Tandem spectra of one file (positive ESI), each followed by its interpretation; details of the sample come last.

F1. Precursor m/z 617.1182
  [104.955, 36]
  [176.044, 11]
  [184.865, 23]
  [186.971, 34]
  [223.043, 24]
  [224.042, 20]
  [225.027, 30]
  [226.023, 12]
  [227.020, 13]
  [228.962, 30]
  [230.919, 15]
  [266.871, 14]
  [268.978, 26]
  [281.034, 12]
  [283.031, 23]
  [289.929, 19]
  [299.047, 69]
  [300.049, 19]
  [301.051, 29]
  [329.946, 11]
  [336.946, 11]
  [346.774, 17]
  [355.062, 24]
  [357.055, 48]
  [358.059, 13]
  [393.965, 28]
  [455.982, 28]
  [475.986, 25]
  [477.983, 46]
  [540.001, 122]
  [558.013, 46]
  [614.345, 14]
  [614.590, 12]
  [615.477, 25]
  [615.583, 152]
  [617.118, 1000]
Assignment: Reads as inorganic or metal-containing ion. A better scan would help confirm this. Estimated probability 0.78. It comes off at 427 s.

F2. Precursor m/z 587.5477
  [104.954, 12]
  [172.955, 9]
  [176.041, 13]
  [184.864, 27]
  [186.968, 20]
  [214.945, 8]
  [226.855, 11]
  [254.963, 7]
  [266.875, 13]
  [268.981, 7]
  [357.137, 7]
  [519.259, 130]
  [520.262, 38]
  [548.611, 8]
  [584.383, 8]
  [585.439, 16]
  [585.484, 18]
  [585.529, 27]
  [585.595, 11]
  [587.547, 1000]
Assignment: Reads as inorganic or metal-containing ion. A better scan would help confirm this. Estimated probability 0.78. It comes off at 424 s.

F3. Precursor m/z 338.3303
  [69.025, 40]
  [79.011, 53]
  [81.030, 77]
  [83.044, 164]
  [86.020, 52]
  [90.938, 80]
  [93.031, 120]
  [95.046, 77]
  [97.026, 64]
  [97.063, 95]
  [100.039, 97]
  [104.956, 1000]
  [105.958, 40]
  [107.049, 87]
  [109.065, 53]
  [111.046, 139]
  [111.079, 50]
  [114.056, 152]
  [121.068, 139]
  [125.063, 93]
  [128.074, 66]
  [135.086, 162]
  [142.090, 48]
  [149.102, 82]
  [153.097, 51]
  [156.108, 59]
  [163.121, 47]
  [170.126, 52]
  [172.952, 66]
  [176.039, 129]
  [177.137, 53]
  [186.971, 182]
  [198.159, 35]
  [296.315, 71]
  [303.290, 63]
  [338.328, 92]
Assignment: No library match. No confident formula. It comes off at 405 s.

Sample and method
Mass spectrometer: impact HD
Run type: blank
Study: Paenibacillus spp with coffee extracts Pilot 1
